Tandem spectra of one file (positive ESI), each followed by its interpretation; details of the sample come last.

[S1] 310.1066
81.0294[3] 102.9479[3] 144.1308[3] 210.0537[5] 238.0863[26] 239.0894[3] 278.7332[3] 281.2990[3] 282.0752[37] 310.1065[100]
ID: Ion formula probably C18H16NO4+. Observed at 3.0 min.
Peak formulas, by exact mass: 310.1065 precursor | 282.0752 C16H12NO4+ (C2H4 lost) | 238.0863 C15H12NO2+ (C3H4O2 lost)

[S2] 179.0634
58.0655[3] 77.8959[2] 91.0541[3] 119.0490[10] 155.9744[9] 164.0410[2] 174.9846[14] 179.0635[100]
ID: No annotation. Observed at 2.7 min.

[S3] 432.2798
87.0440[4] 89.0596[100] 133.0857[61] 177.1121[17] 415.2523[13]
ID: [M+NH4]+ of C18H38O10, probably Nonaethylene glycol, OCCOCCOCCOCCOCCOCCOCCOCCOCCO. Likely class: Organooxygen compounds. Observed at 2.7 min.
Peak formulas, by exact mass: 415.2523 C18H39O10+ (NH3 lost) | 177.1121 C8H17O4+ from *CCOCCOCCOCCO | 133.0857 C6H13O3+ from *CCOCCOCCO | 89.0596 C4H9O2+ from *CCOCCO
Chance of each structure for C18H38O10 [M+NH4]+: Nonaethylene glycol, OCCOCCOCCOCCOCCOCCOCCOCCOCCO, p=0.87 | other, p=0.13

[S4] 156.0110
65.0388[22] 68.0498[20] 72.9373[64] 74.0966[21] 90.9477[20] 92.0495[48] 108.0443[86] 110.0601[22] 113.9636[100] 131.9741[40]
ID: Likely formula C6H5NO2S ([M+H]+, ion C6H6NO2S+). Observed at 2.9 min.
Peak formulas, by exact mass: 113.9636 C3NO2S+ (C3H6 lost) | 108.0443 C6H6NO+ (OS lost) | 92.0495 C6H6N+ (O2S lost) | 68.0498 C4H6N+ (C2O2S lost) | 65.0388 C5H5+ (CHNO2S lost)

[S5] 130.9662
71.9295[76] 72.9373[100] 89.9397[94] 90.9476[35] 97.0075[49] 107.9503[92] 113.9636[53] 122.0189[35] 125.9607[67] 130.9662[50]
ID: Reads as iron adduct ion (FeC2H5NO2+). Observed at 2.8 min.

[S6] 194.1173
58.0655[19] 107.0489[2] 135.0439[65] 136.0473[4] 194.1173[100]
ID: [M]+ of C11H16NO2; best candidate, uncertain: (4-carboxyphenyl)methyl-trimethylazanium, C[N+](C)(C)Cc1ccc(C(=O)O)cc1. Observed at 3.1 min.
Peak formulas, by exact mass: 194.1173 precursor | 135.0439 C8H7O2+ (C3H9N lost) | 58.0655 C3H8N+ (C8H8O2 lost)
Chance of each structure for C11H16NO2 [M]+: (4-carboxyphenyl)methyl-trimethylazanium, C[N+](C)(C)Cc1ccc(C(=O)O)cc1, p=0.58 | (3-carboxyphenyl)methyl-trimethylazanium, C[N+](C)(C)Cc1cccc(C(=O)O)c1, p=0.06 | other, p=0.36

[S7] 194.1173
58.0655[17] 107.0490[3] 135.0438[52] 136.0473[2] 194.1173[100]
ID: [M]+ of C11H16NO2; best candidate, uncertain: (4-carboxyphenyl)methyl-trimethylazanium, C[N+](C)(C)Cc1ccc(C(=O)O)cc1. Observed at 2.6 min.
Peak formulas, by exact mass: 194.1173 precursor | 135.0438 C8H7O2+ (C3H9N lost) | 107.0490 C7H7O+ (C4H9NO lost) | 58.0655 C3H8N+ (C8H8O2 lost)
Chance of each structure for C11H16NO2 [M]+: (4-carboxyphenyl)methyl-trimethylazanium, C[N+](C)(C)Cc1ccc(C(=O)O)cc1, p=0.58 | (3-carboxyphenyl)methyl-trimethylazanium, C[N+](C)(C)Cc1cccc(C(=O)O)c1, p=0.06 | other, p=0.36

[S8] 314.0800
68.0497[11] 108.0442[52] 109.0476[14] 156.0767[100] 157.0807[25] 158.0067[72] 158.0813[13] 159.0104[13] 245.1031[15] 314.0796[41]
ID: Unknown. Observed at 3.6 min.

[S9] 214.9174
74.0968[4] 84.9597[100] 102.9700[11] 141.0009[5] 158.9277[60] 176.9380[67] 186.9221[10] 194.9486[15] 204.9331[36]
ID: Likely inorganic or metal-containing ion. Observed at 4.0 min.

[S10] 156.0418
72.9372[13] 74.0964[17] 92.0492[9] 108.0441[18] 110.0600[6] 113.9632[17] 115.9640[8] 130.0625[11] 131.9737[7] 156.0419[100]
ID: Likely inorganic or metal-containing ion. This scan alone may not settle the call. Observed at 2.6 min.

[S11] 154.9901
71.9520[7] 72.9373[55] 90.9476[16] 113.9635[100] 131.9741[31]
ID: Likely inorganic or metal-containing ion. Observed at 4.2 min.

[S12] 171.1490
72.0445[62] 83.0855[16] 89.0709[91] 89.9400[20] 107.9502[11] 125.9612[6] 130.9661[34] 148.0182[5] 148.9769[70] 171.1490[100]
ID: [M+H]+ of C9H18N2O; best candidate, uncertain: 3-Cyclohexyl-1,1-dimethylurea, CN(C)C(=O)NC1CCCCC1. Observed at 3.1 min.
Peak formulas, by exact mass: 171.1490 precursor | 89.0709 C3H9N2O+ (C6H10 lost) | 83.0855 C6H11+ (C3H8N2O lost) | 72.0445 C3H6NO+ (C6H13N lost)
Chance of each structure for C9H18N2O [M+H]+: 3-Cyclohexyl-1,1-dimethylurea, CN(C)C(=O)NC1CCCCC1, p=0.60 | other, p=0.40

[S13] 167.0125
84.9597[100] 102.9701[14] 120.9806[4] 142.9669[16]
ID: Reads as calcium adduct ion (CaC5H7N2O2+). Observed at 2.5 min.

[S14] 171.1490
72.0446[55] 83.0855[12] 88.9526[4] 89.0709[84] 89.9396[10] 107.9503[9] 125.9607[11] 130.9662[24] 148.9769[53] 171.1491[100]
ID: [M+H]+ of C9H18N2O; best candidate, uncertain: 3-Cyclohexyl-1,1-dimethylurea, CN(C)C(=O)NC1CCCCC1. Observed at 4.1 min.
Peak formulas, by exact mass: 171.1491 precursor | 89.0709 C3H9N2O+ (C6H10 lost) | 83.0855 C6H11+ (C3H8N2O lost) | 72.0446 C3H6NO+ (C6H13N lost)
Chance of each structure for C9H18N2O [M+H]+: 3-Cyclohexyl-1,1-dimethylurea, CN(C)C(=O)NC1CCCCC1, p=0.60 | other, p=0.40

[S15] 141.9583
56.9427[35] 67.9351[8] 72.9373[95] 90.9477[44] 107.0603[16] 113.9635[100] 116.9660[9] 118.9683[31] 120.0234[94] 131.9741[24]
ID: Likely inorganic or metal-containing ion. Observed at 2.5 min.

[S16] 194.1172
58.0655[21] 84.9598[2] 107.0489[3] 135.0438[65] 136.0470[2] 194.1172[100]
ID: [M]+ of C11H16NO2; best candidate, uncertain: (4-carboxyphenyl)methyl-trimethylazanium, C[N+](C)(C)Cc1ccc(C(=O)O)cc1. Observed at 3.6 min.
Peak formulas, by exact mass: 194.1172 precursor | 135.0438 C8H7O2+ (C3H9N lost) | 107.0489 C7H7O+ (C4H9NO lost) | 58.0655 C3H8N+ (C8H8O2 lost)
Chance of each structure for C11H16NO2 [M]+: (4-carboxyphenyl)methyl-trimethylazanium, C[N+](C)(C)Cc1ccc(C(=O)O)cc1, p=0.58 | (3-carboxyphenyl)methyl-trimethylazanium, C[N+](C)(C)Cc1cccc(C(=O)O)c1, p=0.06 | other, p=0.36

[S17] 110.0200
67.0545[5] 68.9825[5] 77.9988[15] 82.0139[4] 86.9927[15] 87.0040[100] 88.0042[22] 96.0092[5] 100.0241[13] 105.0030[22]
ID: Reads as magnesium adduct ion (MgC2H4N3O+). Observed at 3.9 min.

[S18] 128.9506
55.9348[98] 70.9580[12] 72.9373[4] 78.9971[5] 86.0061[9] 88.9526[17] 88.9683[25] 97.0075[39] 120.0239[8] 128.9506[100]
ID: Likely inorganic or metal-containing ion. Observed at 3.2 min.

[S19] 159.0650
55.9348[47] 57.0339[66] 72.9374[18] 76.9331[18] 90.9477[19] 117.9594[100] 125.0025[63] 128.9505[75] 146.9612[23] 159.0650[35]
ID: Ion formula C7H11O4+; adduct and structure open. This scan alone may not settle the call. Some main peaks are unassigned, so the spectrum may be mixed. Observed at 3.7 min.

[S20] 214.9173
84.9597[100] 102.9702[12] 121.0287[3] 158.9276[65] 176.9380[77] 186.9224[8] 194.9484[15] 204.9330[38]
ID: Likely inorganic or metal-containing ion. Observed at 3.4 min.

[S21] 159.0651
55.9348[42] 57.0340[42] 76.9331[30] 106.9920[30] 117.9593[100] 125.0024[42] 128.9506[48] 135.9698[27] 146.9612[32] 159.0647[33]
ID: Likely formula C7H10O4 ([M+H]+, ion C7H11O4+). Some main peaks are unassigned, so the spectrum may be mixed. Observed at 4.2 min.

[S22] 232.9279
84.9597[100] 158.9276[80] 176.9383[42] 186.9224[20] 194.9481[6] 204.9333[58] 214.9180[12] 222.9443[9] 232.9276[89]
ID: Likely inorganic or metal-containing ion. Observed at 2.7 min.

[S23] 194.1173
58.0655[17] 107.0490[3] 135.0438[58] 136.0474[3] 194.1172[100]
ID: [M]+ of C11H16NO2; best candidate, uncertain: (4-carboxyphenyl)methyl-trimethylazanium, C[N+](C)(C)Cc1ccc(C(=O)O)cc1. Observed at 4.1 min.
Peak formulas, by exact mass: 194.1172 precursor | 135.0438 C8H7O2+ (C3H9N lost) | 107.0490 C7H7O+ (C4H9NO lost) | 58.0655 C3H8N+ (C8H8O2 lost)
Chance of each structure for C11H16NO2 [M]+: (4-carboxyphenyl)methyl-trimethylazanium, C[N+](C)(C)Cc1ccc(C(=O)O)cc1, p=0.58 | (3-carboxyphenyl)methyl-trimethylazanium, C[N+](C)(C)Cc1cccc(C(=O)O)c1, p=0.06 | other, p=0.36

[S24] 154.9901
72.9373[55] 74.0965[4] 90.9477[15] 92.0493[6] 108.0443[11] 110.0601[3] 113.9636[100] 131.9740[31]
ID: Likely inorganic or metal-containing ion. Observed at 2.9 min.

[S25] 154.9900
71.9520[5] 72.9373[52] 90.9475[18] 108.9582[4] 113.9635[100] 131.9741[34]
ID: Likely inorganic or metal-containing ion. Observed at 3.7 min.

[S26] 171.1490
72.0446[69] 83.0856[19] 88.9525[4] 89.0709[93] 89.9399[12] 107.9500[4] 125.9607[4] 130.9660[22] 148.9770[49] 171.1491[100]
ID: [M+H]+ of C9H18N2O; best candidate, uncertain: 3-Cyclohexyl-1,1-dimethylurea, CN(C)C(=O)NC1CCCCC1. Observed at 3.6 min.
Peak formulas, by exact mass: 171.1491 precursor | 89.0709 C3H9N2O+ (C6H10 lost) | 83.0856 C6H11+ (C3H8N2O lost) | 72.0446 C3H6NO+ (C6H13N lost)
Chance of each structure for C9H18N2O [M+H]+: 3-Cyclohexyl-1,1-dimethylurea, CN(C)C(=O)NC1CCCCC1, p=0.59 | other, p=0.41

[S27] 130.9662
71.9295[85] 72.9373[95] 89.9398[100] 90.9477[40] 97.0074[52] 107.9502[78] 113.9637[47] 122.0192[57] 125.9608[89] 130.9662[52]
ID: Reads as iron adduct ion (FeC2H5NO2+). Observed at 3.7 min.

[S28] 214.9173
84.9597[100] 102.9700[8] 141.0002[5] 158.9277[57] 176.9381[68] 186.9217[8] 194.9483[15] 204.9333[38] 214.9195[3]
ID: Likely inorganic or metal-containing ion. Observed at 2.9 min.

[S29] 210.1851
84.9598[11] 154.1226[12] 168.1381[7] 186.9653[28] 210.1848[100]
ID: Ion formula probably C13H24NO+. This scan alone may not settle the call. Observed at 4.3 min.

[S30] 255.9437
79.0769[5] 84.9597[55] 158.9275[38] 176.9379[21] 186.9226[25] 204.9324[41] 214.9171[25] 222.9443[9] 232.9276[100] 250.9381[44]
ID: Likely inorganic or metal-containing ion. Observed at 3.6 min.

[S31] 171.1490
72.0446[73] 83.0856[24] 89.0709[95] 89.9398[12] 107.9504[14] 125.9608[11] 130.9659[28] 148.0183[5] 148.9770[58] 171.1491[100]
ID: [M+H]+ of C9H18N2O; best candidate, uncertain: 3-Cyclohexyl-1,1-dimethylurea, CN(C)C(=O)NC1CCCCC1. Observed at 2.6 min.
Peak formulas, by exact mass: 171.1491 precursor | 89.0709 C3H9N2O+ (C6H10 lost) | 83.0856 C6H11+ (C3H8N2O lost) | 72.0446 C3H6NO+ (C6H13N lost)
Chance of each structure for C9H18N2O [M+H]+: 3-Cyclohexyl-1,1-dimethylurea, CN(C)C(=O)NC1CCCCC1, p=0.60 | other, p=0.40

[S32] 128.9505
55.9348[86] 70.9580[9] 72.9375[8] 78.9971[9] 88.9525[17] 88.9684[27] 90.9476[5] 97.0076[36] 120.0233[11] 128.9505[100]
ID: Likely inorganic or metal-containing ion. Observed at 3.8 min.

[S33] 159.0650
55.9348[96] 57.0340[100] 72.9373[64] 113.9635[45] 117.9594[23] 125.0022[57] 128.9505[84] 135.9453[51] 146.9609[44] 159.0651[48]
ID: Ion formula probably C7H11O4+. Some main peaks are unassigned, so the spectrum may be mixed. Observed at 2.6 min.

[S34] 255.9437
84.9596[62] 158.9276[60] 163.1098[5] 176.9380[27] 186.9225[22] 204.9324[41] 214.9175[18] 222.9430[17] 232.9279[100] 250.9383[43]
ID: Likely inorganic or metal-containing ion. Observed at 4.1 min.

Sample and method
Source given for the study: Mus musculus
Instrument: Q Exactive
Preparation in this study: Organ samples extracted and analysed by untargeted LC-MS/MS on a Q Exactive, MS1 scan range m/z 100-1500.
Study: ABX 3D Mouse Plates 22-28
Tags: 3DMouse
MassIVE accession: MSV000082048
